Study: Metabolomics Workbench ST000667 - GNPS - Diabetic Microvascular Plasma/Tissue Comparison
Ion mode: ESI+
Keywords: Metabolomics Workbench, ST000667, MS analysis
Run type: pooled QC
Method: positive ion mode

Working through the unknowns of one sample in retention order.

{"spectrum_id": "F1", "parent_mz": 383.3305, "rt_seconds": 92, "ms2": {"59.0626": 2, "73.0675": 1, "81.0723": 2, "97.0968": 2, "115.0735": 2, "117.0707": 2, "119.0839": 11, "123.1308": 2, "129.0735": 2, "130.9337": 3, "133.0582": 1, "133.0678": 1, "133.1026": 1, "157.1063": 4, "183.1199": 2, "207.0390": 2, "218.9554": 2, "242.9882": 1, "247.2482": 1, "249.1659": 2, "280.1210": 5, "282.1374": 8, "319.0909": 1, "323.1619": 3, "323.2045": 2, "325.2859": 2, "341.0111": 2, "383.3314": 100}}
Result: Tentative composition C27H43O+. The call may need more than this one scan.

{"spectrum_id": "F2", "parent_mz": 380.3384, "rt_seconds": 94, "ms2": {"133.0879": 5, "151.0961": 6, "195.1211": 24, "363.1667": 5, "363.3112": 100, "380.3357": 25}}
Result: Formula: undetermined. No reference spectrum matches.

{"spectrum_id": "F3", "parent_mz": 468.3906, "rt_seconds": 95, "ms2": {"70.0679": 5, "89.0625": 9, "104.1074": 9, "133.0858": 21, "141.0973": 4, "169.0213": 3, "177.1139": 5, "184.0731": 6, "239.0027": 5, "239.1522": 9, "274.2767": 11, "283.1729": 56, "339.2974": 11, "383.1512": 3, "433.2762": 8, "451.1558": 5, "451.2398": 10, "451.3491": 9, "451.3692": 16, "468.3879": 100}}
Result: Composition C24H54NO7+; not identified further. This scan alone may not settle the call.
